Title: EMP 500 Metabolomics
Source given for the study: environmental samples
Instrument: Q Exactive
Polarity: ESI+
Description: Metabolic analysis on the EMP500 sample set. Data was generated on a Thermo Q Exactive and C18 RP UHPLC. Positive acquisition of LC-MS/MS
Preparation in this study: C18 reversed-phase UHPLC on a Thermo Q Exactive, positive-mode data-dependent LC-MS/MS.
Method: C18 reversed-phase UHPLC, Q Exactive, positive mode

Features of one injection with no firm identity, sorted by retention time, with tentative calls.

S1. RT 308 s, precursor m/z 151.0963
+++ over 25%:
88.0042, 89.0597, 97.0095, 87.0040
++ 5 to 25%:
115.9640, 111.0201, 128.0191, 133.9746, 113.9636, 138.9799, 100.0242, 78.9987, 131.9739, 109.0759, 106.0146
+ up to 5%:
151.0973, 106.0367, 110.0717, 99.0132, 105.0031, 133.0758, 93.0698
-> Composition C6H15O4+; not identified further. Possibly formed in the source. Some main peaks are unassigned, so the spectrum may be mixed.

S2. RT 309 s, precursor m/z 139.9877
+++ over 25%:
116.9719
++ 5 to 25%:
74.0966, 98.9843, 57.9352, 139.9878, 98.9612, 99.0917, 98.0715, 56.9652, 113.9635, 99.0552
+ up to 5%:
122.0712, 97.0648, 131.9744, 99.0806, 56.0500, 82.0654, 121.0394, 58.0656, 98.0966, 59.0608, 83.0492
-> Likely nickel adduct ion: NiC4H6N2+. Confidence 0.60.

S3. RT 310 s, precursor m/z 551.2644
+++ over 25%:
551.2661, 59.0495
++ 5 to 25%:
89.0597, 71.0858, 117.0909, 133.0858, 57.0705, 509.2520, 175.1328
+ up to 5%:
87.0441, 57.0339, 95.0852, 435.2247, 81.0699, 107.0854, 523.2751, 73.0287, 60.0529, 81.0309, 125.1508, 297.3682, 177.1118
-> Best ion formula, uncertain: C33H35N4O4+. Another ion of the same compound would help confirm this. Confidence 0.62.
Annotated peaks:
  m/z 57.0339 C3H5O+
  m/z 57.0705 C4H9+
  m/z 59.0495 C3H7O+
  m/z 71.0858 C5H11+
  m/z 73.0287 C3H5O2+
  m/z 81.0699 C6H9+
  m/z 87.0441 C4H7O2+
  m/z 95.0852 C7H11+
  m/z 107.0854 C8H11+
  m/z 117.0909 C6H13O2+
  m/z 175.1328 C9H19O3+
  m/z 509.2520 C31H33N4O3+
  m/z 551.2661 C33H35N4O4+ precursor

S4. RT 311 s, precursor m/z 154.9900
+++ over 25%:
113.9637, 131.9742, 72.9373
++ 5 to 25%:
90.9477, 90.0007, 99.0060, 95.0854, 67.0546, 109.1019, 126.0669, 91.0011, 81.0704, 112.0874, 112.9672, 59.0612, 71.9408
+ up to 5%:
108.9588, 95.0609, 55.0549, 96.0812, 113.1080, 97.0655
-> Reads as inorganic or metal-containing ion. Confidence 0.80.

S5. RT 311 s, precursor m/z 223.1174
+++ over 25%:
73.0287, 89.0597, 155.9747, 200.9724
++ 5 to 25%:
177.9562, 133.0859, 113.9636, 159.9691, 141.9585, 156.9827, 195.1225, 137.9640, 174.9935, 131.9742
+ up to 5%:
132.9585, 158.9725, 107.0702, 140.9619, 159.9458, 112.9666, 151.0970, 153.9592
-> [M+H]+ of C9H18O6; best candidate, uncertain: 2-[2-[2-(2-hydroxyethoxy)ethoxy]ethoxy]ethyl formate, O=COCCOCCOCCOCCO. Confidence 0.51.
Candidates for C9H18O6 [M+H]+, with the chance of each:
  2-[2-[2-(2-hydroxyethoxy)ethoxy]ethoxy]ethyl formate, O=COCCOCCOCCOCCO, p=0.51
  not listed, p=0.49
Annotated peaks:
  m/z 73.0287 C3H5O2+
  m/z 89.0597 C4H9O2+
  m/z 133.0859 C6H13O3+
  m/z 195.1225 C8H19O5+

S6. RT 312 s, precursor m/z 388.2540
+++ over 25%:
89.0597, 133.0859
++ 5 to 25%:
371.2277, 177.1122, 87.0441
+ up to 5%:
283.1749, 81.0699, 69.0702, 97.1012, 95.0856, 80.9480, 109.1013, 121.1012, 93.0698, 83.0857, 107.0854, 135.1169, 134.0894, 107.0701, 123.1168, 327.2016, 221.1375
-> Likely Octaethylene glycol, OCCOCCOCCOCCOCCOCCOCCOCCO (C16H34O9, [M+NH4]+). Confidence 0.89.
Candidates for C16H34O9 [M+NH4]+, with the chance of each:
  Octaethylene glycol, OCCOCCOCCOCCOCCOCCOCCOCCO, p=0.89
  not listed, p=0.11
Annotated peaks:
  m/z 81.0699 C6H9+
  m/z 87.0441 C4H7O2+
  m/z 89.0597 C4H9O2+ from *CCOCCO
  m/z 133.0859 C6H13O3+ from *CCOCCOCCO
  m/z 177.1122 C8H17O4+ from *CCOCCOCCOCCO
  m/z 283.1749 C12H27O7+ from *OCCOCCOCCOCCOCCOCCO
  m/z 371.2277 C16H35O9+

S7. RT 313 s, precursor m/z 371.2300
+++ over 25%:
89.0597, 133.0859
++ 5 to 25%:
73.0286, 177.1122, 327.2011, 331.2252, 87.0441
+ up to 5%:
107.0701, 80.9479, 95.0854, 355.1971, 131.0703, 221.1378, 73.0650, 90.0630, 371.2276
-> [M+H]+ of C16H34O9; probably Octaethylene glycol, OCCOCCOCCOCCOCCOCCOCCOCCO or a near isomer. Confidence 0.77.
Candidates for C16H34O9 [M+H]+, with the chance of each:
  Octaethylene glycol, OCCOCCOCCOCCOCCOCCOCCOCCO, p=0.46
  not listed, p=0.54
Annotated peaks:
  m/z 73.0286 C3H5O2+
  m/z 87.0441 C4H7O2+
  m/z 89.0597 C4H9O2+
  m/z 133.0859 C6H13O3+
  m/z 177.1122 C8H17O4+
  m/z 327.2011 C14H31O8+
  m/z 371.2276 C16H35O9+ precursor

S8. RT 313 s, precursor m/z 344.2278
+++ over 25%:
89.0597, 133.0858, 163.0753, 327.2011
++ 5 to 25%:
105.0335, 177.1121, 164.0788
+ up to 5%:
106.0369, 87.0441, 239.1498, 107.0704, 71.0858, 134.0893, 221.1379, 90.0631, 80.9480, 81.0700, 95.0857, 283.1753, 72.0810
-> [M+NH4]+ of C14H30O8; best candidate, uncertain: heptaethylene glycol, OCCOCCOCCOCCOCCOCCOCCO. Class: Organooxygen compounds. Confidence 0.61.
Candidates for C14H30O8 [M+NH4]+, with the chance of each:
  heptaethylene glycol, OCCOCCOCCOCCOCCOCCOCCO, p=0.61
  not listed, p=0.39
Annotated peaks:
  m/z 87.0441 C4H7O2+
  m/z 89.0597 C4H9O2+
  m/z 105.0335 C7H5O+
  m/z 133.0858 C6H13O3+
  m/z 163.0753 C10H11O2+
  m/z 177.1121 C8H17O4+
  m/z 327.2011 C14H31O8+

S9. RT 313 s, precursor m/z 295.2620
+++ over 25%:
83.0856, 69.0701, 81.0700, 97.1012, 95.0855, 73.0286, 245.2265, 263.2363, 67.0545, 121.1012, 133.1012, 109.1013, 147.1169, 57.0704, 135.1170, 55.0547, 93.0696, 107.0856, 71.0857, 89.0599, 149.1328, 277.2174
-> A weak lead: FA 18:1;O methyl ester, C19H36O3, [M+H-H2O]+. Confidence 0.65.
Annotated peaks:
  m/z 55.0547 C4H7+
  m/z 57.0704 C4H9+
  m/z 67.0545 C5H7+
  m/z 69.0701 C5H9+
  m/z 71.0857 C5H11+
  m/z 73.0286 C3H5O2+
  m/z 81.0700 C6H9+
  m/z 83.0856 C6H11+
  m/z 93.0696 C7H9+
  m/z 95.0855 C7H11+
  m/z 97.1012 C7H13+
  m/z 107.0856 C8H11+
  m/z 109.1013 C8H13+
  m/z 121.1012 C9H13+
  m/z 133.1012 C10H13+
  m/z 135.1170 C10H15+
  m/z 147.1169 C11H15+
  m/z 149.1328 C11H17+
  m/z 245.2265 C18H29+
  m/z 263.2363 C18H31O+

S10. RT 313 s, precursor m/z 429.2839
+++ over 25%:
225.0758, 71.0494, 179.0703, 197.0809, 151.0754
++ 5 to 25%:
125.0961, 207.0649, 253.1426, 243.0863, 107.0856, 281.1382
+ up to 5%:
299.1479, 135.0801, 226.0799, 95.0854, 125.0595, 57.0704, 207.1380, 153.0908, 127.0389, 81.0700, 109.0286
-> C23H41O7+; most likely C23H40O7 as [M+H]+. No structure assigned. Confidence 0.89.
Annotated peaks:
  m/z 71.0494 C4H7O+
  m/z 107.0856 C8H11+
  m/z 125.0961 C8H13O+
  m/z 135.0801 C9H11O+
  m/z 151.0754 C9H11O2+
  m/z 179.0703 C10H11O3+
  m/z 197.0809 C10H13O4+
  m/z 207.0649 C11H11O4+
  m/z 225.0758 C11H13O5+
  m/z 243.0863 C11H15O6+
  m/z 253.1426 C14H21O4+
  m/z 299.1479 C15H23O6+

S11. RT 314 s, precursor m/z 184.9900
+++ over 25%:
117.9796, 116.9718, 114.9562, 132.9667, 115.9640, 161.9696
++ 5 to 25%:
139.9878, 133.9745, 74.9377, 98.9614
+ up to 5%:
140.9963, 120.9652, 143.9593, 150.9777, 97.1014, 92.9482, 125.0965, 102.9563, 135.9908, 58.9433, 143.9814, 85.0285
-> Reads as inorganic or metal-containing ion. Confidence 0.80.

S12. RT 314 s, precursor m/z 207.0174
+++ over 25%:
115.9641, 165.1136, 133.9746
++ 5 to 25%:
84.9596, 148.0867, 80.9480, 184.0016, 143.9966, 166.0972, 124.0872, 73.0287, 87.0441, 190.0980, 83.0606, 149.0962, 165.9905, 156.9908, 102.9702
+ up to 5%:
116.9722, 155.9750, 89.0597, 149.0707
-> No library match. No confident formula. By mass alone: 87.0441 C4H7O2+, 83.0606 C4H7N2+, 73.0287 C3H5O2+.

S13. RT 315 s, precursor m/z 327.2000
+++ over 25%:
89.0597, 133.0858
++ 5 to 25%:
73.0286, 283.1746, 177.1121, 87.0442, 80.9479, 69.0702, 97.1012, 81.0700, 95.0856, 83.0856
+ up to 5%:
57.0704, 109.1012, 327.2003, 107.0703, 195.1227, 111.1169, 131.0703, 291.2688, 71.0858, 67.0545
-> Likely heptaethylene glycol, OCCOCCOCCOCCOCCOCCOCCO (C14H30O8, [M+H]+). Class: Organooxygen compounds. Confidence 0.72.
Candidates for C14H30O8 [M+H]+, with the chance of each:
  heptaethylene glycol, OCCOCCOCCOCCOCCOCCOCCO, p=0.72
  not listed, p=0.28
Annotated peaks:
  m/z 69.0702 C5H9+
  m/z 73.0286 C3H5O2+
  m/z 81.0700 C6H9+
  m/z 83.0856 C6H11+
  m/z 87.0442 C4H7O2+
  m/z 89.0597 C4H9O2+ from *CCOCCO
  m/z 95.0856 C7H11+
  m/z 97.1012 C7H13+
  m/z 133.0858 C6H13O3+ from *CCOCCOCCO
  m/z 177.1121 C8H17O4+ from *CCOCCOCCOCCO
  m/z 283.1746 C12H27O7+
  m/z 327.2003 C14H31O8+ precursor

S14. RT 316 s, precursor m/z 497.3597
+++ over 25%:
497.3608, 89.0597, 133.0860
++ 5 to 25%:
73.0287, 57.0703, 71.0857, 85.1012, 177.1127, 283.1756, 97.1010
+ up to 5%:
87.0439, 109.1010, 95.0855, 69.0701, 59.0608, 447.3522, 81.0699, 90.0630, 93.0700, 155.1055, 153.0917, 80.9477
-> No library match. Ranked ion formulas (unconfirmed): C25H54O7P+ (89% of fragment height); C27H49N2O6+ (86% of fragment height). By mass alone: 133.0860 C6H13O3+, 109.1010 C8H13+, 97.1010 C7H13+, 95.0855 C7H11+, 89.0597 C4H9O2+, 87.0439 C4H7O2+, 85.1012 C6H13+, 73.0287 C3H5O2+, 71.0857 C5H11+, 69.0701 C5H9+, 57.0703 C4H9+. Possible markers: 133.0860 (polyethylene glycol unit), 89.0597 (polyethylene glycol unit).

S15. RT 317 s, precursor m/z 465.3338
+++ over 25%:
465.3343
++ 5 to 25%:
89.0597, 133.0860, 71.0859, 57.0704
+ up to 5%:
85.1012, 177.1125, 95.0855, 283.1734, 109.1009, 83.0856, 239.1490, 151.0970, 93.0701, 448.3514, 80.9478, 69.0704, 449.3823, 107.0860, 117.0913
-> C29H46NaO3+; most likely C29H46O3 as [M+Na]+. No structure assigned. Another ion of the same compound would help confirm this. Confidence 0.73.
Annotated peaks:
  m/z 57.0704 C4H9+
  m/z 71.0859 C5H11+
  m/z 83.0856 C6H11+
  m/z 85.1012 C6H13+
  m/z 95.0855 C7H11+
  m/z 109.1009 C8H13+
  m/z 465.3343 C29H46NaO3+ precursor
